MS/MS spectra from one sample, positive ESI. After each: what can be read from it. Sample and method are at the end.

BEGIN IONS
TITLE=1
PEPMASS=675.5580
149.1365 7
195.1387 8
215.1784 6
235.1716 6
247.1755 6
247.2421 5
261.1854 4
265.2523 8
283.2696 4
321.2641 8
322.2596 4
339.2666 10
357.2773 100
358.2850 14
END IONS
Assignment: C42H75O6+; most likely C42H74O6 as [M+H]+. No structure assigned. tR 574 s.

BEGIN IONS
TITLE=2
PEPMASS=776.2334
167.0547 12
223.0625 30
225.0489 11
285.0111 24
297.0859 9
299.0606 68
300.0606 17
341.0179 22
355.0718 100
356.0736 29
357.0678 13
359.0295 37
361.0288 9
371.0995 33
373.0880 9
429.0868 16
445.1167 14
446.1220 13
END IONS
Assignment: Reads as siloxane background ion. (p = 0.95). tR 582 s.

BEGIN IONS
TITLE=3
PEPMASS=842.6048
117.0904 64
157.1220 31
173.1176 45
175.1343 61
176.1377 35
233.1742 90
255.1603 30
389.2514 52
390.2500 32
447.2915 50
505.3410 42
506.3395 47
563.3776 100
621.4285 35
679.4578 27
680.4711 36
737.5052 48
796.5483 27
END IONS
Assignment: Fragments with one fitting formula: 173.1176 C9H17O3+, 157.1220 C9H17O2+. No formula scored well. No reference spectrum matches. tR 568 s.

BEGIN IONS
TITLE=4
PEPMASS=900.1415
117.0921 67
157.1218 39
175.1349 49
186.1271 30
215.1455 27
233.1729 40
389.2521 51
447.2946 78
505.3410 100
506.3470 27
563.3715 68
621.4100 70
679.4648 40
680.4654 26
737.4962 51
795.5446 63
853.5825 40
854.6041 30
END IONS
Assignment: Fragments with one fitting formula: 157.1218 C9H17O2+. No formula scored well. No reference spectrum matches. tR 587 s.

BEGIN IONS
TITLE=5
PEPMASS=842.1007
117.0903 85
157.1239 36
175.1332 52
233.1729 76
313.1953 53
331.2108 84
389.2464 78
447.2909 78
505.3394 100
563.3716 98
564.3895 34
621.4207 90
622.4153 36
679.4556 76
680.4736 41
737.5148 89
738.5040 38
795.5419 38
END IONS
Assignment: No formula scored well. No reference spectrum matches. tR 569 s.

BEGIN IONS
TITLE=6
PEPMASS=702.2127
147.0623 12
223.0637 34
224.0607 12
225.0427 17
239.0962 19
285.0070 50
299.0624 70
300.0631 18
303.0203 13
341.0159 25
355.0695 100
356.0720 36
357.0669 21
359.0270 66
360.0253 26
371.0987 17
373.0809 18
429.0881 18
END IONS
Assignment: Reads as siloxane background ion. (p = 0.95). tR 558 s.

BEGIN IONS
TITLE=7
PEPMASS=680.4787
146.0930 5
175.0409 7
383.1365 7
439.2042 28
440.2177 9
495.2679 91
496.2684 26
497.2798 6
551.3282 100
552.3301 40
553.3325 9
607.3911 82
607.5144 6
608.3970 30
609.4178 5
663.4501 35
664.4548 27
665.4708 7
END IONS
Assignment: Likely Tris(2,4-di-tert-butylphenyl)phosphate, CC(C)(C)c1ccc(OP(=O)(Oc2ccc(C(C)(C)C)cc2C(C)(C)C)Oc2ccc(C(C)(C)C)cc2C(C)(C)C)c(C(C)(C)C)c1 (C42H63O4P, [M+NH4]+). Class: Organic phosphoric acids and derivatives. (p = 0.79). tR 646 s.
Structure candidates for C42H63O4P [M+NH4]+, most likely first: Tris(2,4-di-tert-butylphenyl)phosphate, CC(C)(C)c1ccc(OP(=O)(Oc2ccc(C(C)(C)C)cc2C(C)(C)C)Oc2ccc(C(C)(C)C)cc2C(C)(C)C)c(C(C)(C)C)c1 79% | other 21%
Peak formulas, by exact mass: 439.2042: C26H32O4P+ | 497.2798: C30H42O4P+ | 551.3282: C34H48O4P+ | 607.3911: C38H56O4P+ loss of C4H11N

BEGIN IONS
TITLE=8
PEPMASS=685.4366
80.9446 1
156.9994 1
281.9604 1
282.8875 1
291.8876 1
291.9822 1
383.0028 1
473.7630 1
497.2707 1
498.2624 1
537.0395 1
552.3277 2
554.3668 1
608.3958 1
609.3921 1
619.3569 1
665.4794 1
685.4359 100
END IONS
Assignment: Tentative composition C42H63NaO4P+. A better scan would help confirm this. tR 645 s.

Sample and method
Organism: Mus musculus
Instrument: impact
Study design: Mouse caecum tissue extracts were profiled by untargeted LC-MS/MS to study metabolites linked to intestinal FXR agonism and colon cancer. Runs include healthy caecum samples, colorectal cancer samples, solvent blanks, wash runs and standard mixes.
Extract: methanol-water (1:1)
Method: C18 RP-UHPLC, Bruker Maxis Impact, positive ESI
Material: caecum tissue
Health: healthy
Study: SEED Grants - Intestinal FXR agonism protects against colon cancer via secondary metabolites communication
Keywords: SEED Grants, Mouse, GNPS, Metabolomics
MassIVE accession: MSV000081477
